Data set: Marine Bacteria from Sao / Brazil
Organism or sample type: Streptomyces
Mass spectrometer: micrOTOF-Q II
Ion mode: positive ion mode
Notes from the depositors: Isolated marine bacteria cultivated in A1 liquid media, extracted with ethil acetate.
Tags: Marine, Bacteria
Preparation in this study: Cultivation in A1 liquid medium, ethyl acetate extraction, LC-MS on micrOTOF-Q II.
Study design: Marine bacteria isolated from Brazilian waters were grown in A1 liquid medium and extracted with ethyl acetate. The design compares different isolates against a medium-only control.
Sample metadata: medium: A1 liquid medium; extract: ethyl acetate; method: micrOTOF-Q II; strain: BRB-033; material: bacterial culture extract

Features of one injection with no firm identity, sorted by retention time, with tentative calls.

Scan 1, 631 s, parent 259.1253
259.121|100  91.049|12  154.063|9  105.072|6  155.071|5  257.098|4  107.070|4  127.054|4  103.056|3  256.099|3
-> Formula: undetermined. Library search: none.

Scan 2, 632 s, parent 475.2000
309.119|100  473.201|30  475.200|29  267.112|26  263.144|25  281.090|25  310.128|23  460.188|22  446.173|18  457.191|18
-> Ranked ion formulas (unconfirmed): C23H28FN4O6+ (77% of fragment height). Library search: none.

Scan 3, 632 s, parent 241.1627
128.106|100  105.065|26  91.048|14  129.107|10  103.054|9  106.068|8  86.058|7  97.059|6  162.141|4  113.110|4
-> By mass alone: 86.058 C4H8NO+. Formula: undetermined. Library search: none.

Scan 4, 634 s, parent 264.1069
246.094|100[C14H16NOS+ (loss of H2O)]  130.067|82[C6H12NS+]  115.054|68[C9H7+]  103.053|57[C8H7+]  264.107|39[precursor]  116.068|34[C5H10NO2+]  99.022|25  102.042|24  129.069|22[C10H9+]  107.090|21
-> Tentative composition C14H18NO2S+.
Candidates for C14H17NO2S [M+H]+, with the chance of each: 0.38 1-(1-benzothiophen-3-yl)-2-morpholin-4-ylethanol, OC(CN1CCOCC1)c1csc2ccccc12; 0.62 none of these

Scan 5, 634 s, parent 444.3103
444.307|100[precursor]  426.298|72[C27H40NO3+ (loss of H2O)]  427.295|17  428.295|17  408.291|14[C27H38NO2+ (loss of 2 H2O)]  268.992|10  442.165|9  442.308|5  105.065|5  121.071|5
-> Tentative composition C27H42NO4+.

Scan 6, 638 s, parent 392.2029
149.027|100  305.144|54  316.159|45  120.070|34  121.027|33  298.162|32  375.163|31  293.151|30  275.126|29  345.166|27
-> Ranked ion formulas (unconfirmed): C18H35NO4PS+ (83% of fragment height). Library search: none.

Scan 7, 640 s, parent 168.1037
116.048|100[C8H6N+ (loss of CH8O2)]  105.050|59  97.030|54  132.079|34[C9H10N+ (loss of 2 H2O)]
-> Tentative composition C9H14NO2+.

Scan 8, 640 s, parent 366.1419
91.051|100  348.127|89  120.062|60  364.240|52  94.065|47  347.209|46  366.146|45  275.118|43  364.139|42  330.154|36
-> Mass differences fit H2O to 348.127. By mass alone: 94.065 C6H8N+. Formula: undetermined. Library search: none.
